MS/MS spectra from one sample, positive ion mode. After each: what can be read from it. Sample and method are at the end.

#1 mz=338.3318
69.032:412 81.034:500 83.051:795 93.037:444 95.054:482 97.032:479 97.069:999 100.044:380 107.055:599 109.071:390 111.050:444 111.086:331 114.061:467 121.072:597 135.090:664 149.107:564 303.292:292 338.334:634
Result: No annotation. Retention 8.8 min.

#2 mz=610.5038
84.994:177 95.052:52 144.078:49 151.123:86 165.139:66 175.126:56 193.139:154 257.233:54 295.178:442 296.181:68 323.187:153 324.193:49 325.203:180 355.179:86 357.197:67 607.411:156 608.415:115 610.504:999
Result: By mass alone: 165.139 C10H17N2+, 151.123 C9H15N2+. Retention 9.0 min.

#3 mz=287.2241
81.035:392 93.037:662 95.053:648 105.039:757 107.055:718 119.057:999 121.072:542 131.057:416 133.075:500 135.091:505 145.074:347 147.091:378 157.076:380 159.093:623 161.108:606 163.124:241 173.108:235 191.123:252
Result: By mass alone: 157.076 C10H9N2+. Retention 8.6 min.

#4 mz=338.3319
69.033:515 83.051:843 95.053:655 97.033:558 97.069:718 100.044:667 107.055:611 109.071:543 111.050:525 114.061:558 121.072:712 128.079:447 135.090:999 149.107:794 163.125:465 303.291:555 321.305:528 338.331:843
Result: Precursor loses NH3 to 321.305. Retention 8.7 min.

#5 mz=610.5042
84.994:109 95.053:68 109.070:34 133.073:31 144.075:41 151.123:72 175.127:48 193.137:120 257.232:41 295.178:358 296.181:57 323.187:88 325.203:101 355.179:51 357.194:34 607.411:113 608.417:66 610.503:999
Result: By mass alone: 151.123 C9H15N2+. Retention 8.9 min.

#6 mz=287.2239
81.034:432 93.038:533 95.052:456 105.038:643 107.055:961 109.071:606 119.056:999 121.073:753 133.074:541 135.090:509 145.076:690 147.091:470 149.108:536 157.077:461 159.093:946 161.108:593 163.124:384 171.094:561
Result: By mass alone: 145.076 C9H9N2+. Retention 8.5 min.

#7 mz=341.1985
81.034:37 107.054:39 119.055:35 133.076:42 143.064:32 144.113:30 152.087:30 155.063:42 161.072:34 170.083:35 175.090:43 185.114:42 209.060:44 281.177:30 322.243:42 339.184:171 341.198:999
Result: Precursor loses C2H4O2 to 281.177. By mass alone: 144.113 C6H14N3O+. Retention 8.7 min.

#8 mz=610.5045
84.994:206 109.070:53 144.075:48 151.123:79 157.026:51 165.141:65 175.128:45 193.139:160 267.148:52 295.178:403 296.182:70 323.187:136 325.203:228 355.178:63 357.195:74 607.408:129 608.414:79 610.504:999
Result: By mass alone: 151.123 C9H15N2+. Retention 9.0 min.

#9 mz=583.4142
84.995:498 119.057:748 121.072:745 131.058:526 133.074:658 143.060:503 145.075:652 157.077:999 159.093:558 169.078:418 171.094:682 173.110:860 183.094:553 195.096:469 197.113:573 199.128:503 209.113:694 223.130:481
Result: By mass alone: 145.075 C9H9N2+. Retention 8.2 min.

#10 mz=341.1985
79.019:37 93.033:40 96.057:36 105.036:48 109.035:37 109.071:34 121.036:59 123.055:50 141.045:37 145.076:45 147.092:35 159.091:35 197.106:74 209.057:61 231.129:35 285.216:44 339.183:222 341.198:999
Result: By mass alone: 145.076 C9H9N2+, 141.045 C9H5N2+, 123.055 C6H7N2O+, 93.033 C6H5O+. Retention 8.4 min.

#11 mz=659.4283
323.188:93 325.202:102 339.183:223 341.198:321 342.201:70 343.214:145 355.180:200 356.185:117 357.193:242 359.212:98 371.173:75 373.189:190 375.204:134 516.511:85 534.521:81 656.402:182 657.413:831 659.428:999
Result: Ion formula probably C40H60NaO6+. A better scan would help confirm this. Retention 8.1 min.

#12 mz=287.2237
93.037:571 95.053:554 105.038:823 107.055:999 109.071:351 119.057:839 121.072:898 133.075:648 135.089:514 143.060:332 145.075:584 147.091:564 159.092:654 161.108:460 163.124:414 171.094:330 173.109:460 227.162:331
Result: By mass alone: 143.060 C9H7N2+. Retention 8.5 min.

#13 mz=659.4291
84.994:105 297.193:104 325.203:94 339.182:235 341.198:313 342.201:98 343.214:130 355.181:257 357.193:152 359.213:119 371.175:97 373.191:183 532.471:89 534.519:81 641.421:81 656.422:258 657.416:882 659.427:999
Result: Ion formula probably C40H60NaO6+. A better scan would help confirm this. Retention 8.3 min.

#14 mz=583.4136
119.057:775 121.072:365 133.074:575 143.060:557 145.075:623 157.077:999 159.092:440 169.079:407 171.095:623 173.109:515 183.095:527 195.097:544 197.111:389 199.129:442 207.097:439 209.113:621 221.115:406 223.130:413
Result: Unknown. Retention 8.2 min.

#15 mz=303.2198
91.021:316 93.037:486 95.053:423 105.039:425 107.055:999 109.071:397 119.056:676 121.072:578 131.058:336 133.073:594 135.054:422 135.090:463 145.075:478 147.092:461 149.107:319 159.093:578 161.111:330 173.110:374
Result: No annotation. Retention 8.4 min.

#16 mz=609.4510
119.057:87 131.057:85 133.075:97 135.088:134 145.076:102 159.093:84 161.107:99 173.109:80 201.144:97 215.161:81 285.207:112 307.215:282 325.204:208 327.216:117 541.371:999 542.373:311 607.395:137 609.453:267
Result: By mass alone: 161.107 C10H13N2+, 145.076 C9H9N2+. Retention 8.0 min.

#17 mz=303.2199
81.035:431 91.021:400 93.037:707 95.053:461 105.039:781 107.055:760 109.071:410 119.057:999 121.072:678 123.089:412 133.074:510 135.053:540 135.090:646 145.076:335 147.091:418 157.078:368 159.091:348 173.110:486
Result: By mass alone: 145.076 C9H9N2+. Retention 8.9 min.

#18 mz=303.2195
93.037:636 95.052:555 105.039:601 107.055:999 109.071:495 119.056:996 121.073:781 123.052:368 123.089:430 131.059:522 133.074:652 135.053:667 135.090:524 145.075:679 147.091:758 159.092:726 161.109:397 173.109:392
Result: Not annotated. Retention 8.9 min.

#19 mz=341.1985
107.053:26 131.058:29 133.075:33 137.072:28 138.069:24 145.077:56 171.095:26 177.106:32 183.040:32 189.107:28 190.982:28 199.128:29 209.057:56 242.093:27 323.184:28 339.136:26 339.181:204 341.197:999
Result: By mass alone: 145.077 C9H9N2+. Ranked ion formulas (unconfirmed): C19H25N4O2+ (24% of fragment height). Retention 8.4 min.

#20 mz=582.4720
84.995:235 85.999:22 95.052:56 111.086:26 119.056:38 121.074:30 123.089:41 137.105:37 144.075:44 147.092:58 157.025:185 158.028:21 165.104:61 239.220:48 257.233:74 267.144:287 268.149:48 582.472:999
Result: No annotation. Retention 8.1 min.

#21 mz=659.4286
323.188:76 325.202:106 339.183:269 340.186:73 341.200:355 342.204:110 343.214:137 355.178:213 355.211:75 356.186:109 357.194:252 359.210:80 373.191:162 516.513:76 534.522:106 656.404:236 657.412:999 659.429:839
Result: Ion formula probably C40H60NaO6+. A better scan would help confirm this. Retention 8.1 min.

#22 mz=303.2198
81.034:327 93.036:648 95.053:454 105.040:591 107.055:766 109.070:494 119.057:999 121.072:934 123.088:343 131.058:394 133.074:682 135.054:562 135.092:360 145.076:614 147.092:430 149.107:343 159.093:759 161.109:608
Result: By mass alone: 145.076 C9H9N2+, 135.092 C8H11N2+. Retention 9.0 min.

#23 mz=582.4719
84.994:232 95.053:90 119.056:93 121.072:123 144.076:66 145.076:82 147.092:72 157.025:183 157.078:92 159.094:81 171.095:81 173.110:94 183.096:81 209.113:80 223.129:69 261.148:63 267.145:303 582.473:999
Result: By mass alone: 145.076 C9H9N2+. Retention 8.1 min.

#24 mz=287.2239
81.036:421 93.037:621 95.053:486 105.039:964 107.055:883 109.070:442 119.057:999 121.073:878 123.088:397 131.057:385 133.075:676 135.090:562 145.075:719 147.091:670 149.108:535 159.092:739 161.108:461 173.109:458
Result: By mass alone: 149.108 C9H13N2+. Retention 8.5 min.

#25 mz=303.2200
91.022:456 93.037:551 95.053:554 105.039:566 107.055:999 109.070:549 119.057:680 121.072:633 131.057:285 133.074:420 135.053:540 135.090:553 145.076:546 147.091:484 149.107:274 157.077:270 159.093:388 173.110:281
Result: No confident match or formula. Retention 8.3 min.

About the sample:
Sample origin: Sarcophyton glaucum
MS platform: maXis
Preparation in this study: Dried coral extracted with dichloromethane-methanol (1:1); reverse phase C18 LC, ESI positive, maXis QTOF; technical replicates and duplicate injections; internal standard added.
Sample: setting: Short Drop-Off; latitude and longitude as deposited: 7.27 N, 134.53 E; extract: dichloromethane-methanol (1:1); method: C18 reverse phase, ESI positive, maXis; material: soft coral crude extract; strain: S. glaucum clade F
Data set: Sarcophyton coral samples from Palau
MassIVE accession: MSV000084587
